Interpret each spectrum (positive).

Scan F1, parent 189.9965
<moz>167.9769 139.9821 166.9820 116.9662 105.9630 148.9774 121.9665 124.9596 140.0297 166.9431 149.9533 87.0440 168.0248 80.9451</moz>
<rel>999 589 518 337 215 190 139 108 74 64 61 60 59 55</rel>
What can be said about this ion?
Likely inorganic or metal-containing ion. Confidence 0.80. tR 13.6 min.

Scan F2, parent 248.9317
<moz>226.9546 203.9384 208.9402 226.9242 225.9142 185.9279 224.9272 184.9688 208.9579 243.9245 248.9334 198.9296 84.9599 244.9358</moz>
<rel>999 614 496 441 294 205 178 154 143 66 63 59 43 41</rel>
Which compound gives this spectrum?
Likely inorganic or metal-containing ion. Confidence 0.80. tR 13.5 min.

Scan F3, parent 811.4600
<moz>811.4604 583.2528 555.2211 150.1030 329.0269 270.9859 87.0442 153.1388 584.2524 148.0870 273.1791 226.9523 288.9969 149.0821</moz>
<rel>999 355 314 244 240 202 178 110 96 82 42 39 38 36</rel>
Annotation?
Small ions: 153.1388 C9H17N2+, 87.0442 C4H7O2+. No confident formula. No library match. tR 12.8 min.

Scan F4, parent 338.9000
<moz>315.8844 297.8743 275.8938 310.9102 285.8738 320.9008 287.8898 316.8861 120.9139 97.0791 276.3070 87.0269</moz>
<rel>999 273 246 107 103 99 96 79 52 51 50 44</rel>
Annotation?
Likely inorganic or metal-containing ion. Confidence 0.80. tR 13.7 min.

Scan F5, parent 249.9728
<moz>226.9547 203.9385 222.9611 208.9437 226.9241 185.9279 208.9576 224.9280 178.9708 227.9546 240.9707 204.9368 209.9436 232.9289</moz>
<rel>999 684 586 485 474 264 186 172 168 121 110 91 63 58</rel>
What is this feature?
Likely inorganic or metal-containing ion. Confidence 0.80. tR 13.5 min.

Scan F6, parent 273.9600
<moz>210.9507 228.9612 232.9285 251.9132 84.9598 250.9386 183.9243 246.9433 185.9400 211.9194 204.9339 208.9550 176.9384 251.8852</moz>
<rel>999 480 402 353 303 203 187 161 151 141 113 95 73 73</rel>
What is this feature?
Likely inorganic or metal-containing ion. Confidence 0.80. tR 13.5 min.

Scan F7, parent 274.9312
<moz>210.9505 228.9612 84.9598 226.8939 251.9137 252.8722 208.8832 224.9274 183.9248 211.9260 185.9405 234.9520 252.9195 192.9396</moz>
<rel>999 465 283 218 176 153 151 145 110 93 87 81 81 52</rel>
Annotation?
Likely inorganic or metal-containing ion. Confidence 0.80. tR 13.3 min.

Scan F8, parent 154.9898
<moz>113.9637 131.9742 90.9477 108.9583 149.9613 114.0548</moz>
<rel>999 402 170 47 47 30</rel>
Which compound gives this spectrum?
Likely inorganic or metal-containing ion. Confidence 0.80. tR 13.8 min.

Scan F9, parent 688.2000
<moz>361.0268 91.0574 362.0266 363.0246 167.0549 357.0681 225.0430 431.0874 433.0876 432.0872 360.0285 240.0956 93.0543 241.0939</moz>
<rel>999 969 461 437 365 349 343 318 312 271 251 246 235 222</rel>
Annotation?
Small ions: 93.0543 C3H9O3+. No confident formula. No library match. tR 12.9 min.

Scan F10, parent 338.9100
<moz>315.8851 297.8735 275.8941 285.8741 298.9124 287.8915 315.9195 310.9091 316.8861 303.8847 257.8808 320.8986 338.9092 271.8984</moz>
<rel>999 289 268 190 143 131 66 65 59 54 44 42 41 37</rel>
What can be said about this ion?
Likely inorganic or metal-containing ion. Confidence 0.80. tR 13.4 min.

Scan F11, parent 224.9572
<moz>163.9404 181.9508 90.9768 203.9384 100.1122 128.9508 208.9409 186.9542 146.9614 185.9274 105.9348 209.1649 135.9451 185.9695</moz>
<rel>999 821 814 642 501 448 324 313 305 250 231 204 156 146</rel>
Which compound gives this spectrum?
Likely inorganic or metal-containing ion. Confidence 0.80. tR 14.7 min.

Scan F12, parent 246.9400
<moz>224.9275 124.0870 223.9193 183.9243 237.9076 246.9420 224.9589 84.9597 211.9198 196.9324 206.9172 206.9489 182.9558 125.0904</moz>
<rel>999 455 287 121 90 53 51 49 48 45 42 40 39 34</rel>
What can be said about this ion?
Likely inorganic or metal-containing ion. Confidence 0.80. tR 13.5 min.

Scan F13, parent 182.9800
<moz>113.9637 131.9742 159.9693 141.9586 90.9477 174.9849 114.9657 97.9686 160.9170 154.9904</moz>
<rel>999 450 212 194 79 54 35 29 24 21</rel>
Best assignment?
Likely inorganic or metal-containing ion. Confidence 0.80. tR 14.2 min.

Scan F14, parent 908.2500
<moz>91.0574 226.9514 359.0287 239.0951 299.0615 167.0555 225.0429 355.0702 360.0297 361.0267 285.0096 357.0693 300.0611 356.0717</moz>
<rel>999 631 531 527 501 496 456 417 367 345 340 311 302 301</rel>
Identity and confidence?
Likely siloxane background ion. This scan alone may not settle the call. Confidence 0.93. tR 12.7 min.

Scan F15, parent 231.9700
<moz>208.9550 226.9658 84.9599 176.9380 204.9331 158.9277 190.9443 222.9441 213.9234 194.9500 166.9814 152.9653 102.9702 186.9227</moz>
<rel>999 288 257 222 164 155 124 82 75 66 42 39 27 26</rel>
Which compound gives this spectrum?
Likely inorganic or metal-containing ion. Confidence 0.80. tR 14.9 min.

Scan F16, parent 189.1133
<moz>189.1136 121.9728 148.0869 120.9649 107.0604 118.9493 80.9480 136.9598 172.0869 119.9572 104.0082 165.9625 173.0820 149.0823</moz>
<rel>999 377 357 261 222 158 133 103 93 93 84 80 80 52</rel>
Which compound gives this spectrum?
Ion formula probably C10H13N4+. tR 13.1 min.

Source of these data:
Source given for the study: environmental samples
MS platform: Q Exactive
Preparation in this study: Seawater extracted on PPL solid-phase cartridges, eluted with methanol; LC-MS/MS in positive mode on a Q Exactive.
Method: positive mode
Material: seawater dissolved organic matter
Extract: PPL solid-phase extraction
Dataset: Marine DOM Hawaii K-Bay Survey
